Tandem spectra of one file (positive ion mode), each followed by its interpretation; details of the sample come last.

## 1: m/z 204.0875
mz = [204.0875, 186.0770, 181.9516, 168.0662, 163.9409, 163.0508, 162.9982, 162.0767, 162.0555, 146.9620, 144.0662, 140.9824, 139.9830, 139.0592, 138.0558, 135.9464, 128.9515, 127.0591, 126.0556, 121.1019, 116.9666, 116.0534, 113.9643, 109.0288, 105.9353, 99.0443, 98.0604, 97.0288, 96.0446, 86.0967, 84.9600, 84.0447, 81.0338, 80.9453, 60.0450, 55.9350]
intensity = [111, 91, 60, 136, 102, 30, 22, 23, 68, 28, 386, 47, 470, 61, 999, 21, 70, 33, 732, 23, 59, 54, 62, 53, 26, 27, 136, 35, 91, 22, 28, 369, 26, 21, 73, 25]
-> Tentatively N-acetylglucosamine, CC(=O)NC1C(O)OC(CO)C(O)C1O or a related isomer (C8H15NO6, [M+H-H2O]+). Retention time: 136 s.
Ranked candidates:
  N-acetylglucosamine, CC(=O)NC1C(O)OC(CO)C(O)C1O as [M+H-H2O]+ (0.10)
  N-Acetyl-glucopyranosylamine, CC(=O)NC1OC(CO)C(O)C(O)C1O as [M+H-H2O]+ (0.08)
  CC1=NC2C(O1)OC(CO)C(O)C2O as [M+H]+ (0.06)
  N-Acetyl-D-Mannosamine, CC(=O)NC(C=O)C(O)C(O)C(O)CO as [M+H-H2O]+ (0.04)
  other (0.72)
Peak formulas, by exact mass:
  60.0450 = C2H6NO+ (loss of C6H8O4)
  84.0447 = C4H6NO+ (loss of C4H8O4)
  96.0446 = C5H6NO+ (loss of C3H8O4)
  98.0604 = C5H8NO+ (loss of C3H6O4)
  109.0288 = C6H5O2+ (loss of C2H9NO3)
  126.0556 = C6H8NO2+ (loss of C2H6O3)
  138.0558 = C7H8NO2+ (loss of CH6O3)
  144.0662 = C6H10NO3+ (loss of C2H4O2)
  168.0662 = C8H10NO3+ (loss of 2 H2O)
  186.0770 = C8H12NO4+ (loss of H2O)
  204.0875 = C8H14NO5+ (precursor)

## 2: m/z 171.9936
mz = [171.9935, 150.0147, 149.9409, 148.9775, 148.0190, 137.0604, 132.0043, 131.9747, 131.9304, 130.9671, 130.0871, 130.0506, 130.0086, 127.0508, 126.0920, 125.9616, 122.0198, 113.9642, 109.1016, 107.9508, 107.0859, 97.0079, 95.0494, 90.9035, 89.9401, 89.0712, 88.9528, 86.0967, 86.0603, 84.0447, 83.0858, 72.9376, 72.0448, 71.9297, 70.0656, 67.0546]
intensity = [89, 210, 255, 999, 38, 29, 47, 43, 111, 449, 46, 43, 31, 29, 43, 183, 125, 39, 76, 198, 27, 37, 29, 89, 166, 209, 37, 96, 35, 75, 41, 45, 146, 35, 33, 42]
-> Reads as inorganic or metal-containing ion. Retention time: 140 s.

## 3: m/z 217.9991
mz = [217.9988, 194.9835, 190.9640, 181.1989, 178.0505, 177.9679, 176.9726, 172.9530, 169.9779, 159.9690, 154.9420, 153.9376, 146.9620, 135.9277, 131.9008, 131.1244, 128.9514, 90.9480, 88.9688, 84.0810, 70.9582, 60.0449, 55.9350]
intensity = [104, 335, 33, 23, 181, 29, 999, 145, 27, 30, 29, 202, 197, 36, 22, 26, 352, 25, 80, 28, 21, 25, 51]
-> Reads as inorganic or metal-containing ion. Retention time: 137 s.

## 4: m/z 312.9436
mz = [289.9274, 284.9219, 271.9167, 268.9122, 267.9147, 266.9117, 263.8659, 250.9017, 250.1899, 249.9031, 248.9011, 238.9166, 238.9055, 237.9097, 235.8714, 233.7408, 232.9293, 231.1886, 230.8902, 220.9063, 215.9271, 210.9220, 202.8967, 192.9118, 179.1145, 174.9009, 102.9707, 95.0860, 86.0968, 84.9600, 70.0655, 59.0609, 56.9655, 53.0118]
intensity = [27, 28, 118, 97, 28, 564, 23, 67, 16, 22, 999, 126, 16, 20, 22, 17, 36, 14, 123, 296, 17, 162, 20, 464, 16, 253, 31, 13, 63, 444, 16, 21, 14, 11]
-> Reads as inorganic or metal-containing ion. Retention time: 137 s.

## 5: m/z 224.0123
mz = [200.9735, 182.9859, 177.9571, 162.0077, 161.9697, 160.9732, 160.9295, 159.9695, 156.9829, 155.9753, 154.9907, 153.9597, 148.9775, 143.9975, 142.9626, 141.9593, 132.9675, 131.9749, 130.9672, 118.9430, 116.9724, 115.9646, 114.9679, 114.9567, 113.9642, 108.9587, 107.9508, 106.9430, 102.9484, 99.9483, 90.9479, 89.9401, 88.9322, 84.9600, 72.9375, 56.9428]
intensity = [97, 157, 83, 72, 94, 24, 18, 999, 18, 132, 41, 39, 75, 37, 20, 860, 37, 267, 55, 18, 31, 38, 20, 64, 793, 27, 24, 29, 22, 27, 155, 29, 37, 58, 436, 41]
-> Reads as inorganic or metal-containing ion. Retention time: 133 s.

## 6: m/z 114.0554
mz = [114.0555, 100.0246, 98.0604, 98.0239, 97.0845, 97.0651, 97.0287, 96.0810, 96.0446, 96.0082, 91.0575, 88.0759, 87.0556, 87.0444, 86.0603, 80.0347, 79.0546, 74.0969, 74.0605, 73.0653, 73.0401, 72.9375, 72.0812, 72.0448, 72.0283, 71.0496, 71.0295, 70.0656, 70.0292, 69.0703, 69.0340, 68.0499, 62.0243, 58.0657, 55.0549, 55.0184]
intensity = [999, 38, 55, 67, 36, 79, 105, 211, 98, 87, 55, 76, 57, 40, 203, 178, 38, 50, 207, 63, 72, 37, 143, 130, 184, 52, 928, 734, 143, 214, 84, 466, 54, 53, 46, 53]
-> Tentative composition C5H8NO2+. Another ion of the same compound would help confirm this. Retention time: 141 s.
Peak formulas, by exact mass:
  55.0184 = C3H3O+ (loss of C2H5NO)
  55.0549 = C4H7+ (loss of CHNO2)
  58.0657 = C3H8N+ (loss of C2O2)
  62.0243 = CH4NO2+ (loss of C4H4)
  68.0499 = C4H6N+ (loss of CH2O2)
  69.0340 = C4H5O+ (loss of CH3NO)
  70.0292 = C3H4NO+ (loss of C2H4O)
  70.0656 = C4H8N+ (loss of CO2)
  71.0496 = C4H7O+ (loss of HNCO)
  72.0448 = C3H6NO+ (loss of C2H2O)
  86.0603 = C4H8NO+ (loss of CO)
  87.0444 = C4H7O2+ (loss of HCN)
  96.0446 = C5H6NO+ (loss of H2O)
  97.0287 = C5H5O2+ (loss of NH3)
  98.0239 = C4H4NO2+ (loss of CH4)
  114.0555 = C5H8NO2+ (precursor)

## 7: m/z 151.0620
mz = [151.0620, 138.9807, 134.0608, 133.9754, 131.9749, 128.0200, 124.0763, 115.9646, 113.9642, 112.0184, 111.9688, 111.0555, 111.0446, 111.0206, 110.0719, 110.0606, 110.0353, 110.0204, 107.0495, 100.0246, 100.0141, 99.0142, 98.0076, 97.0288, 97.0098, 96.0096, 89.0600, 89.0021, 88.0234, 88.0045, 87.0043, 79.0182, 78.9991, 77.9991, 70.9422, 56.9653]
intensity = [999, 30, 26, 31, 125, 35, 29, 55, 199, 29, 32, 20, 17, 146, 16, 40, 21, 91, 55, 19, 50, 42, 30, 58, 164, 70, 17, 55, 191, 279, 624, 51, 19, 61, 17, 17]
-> Tentative composition C5H12NO2S+. What was isolated is the M+1 isotope of that ion. Retention time: 143 s.

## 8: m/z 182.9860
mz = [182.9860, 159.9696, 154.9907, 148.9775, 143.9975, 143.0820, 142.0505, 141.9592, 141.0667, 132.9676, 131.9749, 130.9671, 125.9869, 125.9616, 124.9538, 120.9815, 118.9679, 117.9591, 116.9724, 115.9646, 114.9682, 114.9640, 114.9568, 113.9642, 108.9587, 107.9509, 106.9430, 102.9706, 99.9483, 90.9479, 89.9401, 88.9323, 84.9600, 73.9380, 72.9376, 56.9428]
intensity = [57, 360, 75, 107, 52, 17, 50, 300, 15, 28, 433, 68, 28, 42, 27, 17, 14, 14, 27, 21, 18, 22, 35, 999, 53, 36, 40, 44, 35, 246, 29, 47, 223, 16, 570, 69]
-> Reads as inorganic or metal-containing ion. Retention time: 138 s.

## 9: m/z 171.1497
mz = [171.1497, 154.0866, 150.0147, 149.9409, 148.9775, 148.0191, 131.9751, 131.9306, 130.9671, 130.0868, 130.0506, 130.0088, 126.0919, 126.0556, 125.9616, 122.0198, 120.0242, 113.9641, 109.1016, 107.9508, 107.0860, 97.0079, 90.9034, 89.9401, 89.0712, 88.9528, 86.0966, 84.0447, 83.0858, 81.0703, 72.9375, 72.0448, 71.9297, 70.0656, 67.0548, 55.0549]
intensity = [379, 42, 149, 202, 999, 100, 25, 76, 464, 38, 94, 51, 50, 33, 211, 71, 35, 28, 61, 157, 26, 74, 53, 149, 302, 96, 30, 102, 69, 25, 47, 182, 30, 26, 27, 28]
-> Tentative composition C9H19N2O+. Some main peaks are unassigned, so the spectrum may be mixed. Retention time: 133 s.

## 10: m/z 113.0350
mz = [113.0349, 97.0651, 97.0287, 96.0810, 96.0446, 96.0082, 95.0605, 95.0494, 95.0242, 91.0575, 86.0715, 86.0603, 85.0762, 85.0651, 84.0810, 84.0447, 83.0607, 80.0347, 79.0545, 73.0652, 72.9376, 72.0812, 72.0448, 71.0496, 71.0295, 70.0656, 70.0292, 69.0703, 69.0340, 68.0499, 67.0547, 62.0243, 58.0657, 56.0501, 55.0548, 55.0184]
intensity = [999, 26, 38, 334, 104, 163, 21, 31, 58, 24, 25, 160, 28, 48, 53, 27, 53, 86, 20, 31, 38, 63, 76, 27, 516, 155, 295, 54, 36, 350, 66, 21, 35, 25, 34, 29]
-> Composition C4H5N2O2+; not identified further. Retention time: 143 s.

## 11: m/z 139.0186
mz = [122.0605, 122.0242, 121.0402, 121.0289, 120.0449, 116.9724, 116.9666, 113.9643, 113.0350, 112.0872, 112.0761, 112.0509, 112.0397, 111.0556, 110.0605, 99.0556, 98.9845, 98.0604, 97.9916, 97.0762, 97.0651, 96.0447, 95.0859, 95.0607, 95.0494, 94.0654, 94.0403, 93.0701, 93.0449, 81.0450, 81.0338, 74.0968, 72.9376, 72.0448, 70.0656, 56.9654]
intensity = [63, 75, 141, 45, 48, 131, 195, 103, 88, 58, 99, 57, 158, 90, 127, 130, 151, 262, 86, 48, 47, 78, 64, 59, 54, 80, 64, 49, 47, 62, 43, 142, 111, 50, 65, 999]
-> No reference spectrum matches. No confident formula. By mass alone: 94.0403 C4H4N3+. Retention time: 138 s.

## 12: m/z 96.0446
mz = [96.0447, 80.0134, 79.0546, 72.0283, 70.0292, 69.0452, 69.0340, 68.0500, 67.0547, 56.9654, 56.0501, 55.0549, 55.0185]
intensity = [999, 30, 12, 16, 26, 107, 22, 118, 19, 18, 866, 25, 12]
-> Ion C5H6NO+, likely [M+H]+ of C5H5NO; structure open. Retention time: 133 s.
Ranked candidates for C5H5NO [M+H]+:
  3-hydroxypyridine, Oc1cccnc1 (0.06)
  4-Pyridinol, O=c1cc[nH]cc1 (0.04)
  other (0.90)
Peak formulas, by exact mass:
  68.0500 = C4H6N+ (loss of CO)
  96.0447 = C5H6NO+ (precursor)

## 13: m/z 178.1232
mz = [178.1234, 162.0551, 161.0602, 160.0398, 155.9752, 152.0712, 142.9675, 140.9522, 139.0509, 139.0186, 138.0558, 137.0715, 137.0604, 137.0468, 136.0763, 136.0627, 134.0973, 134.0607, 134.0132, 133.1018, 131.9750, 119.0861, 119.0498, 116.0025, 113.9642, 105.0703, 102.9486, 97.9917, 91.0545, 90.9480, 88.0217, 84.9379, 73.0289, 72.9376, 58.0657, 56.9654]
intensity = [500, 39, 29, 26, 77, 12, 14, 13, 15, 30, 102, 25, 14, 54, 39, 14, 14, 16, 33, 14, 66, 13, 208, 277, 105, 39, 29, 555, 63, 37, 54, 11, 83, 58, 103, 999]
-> Tentative composition C11H16NO+. This spectrum alone may not be enough to confirm it. Some main peaks are unassigned, so the spectrum may be mixed. Retention time: 135 s.

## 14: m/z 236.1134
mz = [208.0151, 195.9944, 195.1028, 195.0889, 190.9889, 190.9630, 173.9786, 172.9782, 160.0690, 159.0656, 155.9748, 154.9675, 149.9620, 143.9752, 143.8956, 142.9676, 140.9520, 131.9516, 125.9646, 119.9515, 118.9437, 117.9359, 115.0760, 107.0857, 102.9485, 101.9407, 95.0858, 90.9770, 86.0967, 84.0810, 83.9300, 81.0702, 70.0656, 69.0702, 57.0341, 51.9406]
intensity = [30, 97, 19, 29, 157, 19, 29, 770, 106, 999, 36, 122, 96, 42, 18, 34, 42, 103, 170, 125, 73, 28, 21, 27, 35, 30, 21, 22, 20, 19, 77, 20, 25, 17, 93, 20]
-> [M+NH4]+ of C9H14O6; probably triacetin, CC(=O)OCC(COC(C)=O)OC(C)=O or a near isomer. Some main peaks are unassigned, so the spectrum may be mixed. Retention time: 142 s.

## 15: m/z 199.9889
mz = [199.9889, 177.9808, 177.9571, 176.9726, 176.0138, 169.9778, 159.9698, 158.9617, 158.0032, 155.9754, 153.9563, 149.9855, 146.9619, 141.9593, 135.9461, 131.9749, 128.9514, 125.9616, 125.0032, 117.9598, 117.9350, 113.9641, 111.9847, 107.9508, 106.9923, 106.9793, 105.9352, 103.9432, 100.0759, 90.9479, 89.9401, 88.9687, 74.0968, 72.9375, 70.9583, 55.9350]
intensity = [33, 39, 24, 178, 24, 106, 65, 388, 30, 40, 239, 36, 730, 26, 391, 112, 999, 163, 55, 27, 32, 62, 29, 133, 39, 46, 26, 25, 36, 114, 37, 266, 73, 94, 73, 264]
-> Reads as inorganic or metal-containing ion. Retention time: 142 s.

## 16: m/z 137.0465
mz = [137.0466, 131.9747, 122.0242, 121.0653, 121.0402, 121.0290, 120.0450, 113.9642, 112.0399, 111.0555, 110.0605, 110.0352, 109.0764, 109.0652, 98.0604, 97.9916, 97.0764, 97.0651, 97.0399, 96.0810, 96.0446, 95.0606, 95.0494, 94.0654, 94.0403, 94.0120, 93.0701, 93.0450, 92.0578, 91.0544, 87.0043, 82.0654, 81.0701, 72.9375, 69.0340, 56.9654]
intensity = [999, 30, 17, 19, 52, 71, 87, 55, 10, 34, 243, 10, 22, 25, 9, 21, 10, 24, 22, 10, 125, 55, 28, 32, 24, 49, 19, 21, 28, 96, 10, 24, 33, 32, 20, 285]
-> Tentative composition C5H5N4O+. This scan alone may not settle the call. Retention time: 141 s.

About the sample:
MS platform: Q Exactive
Sample: run type: blank; method: blank injection
Project: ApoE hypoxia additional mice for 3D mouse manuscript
Tags: bile acids, murine
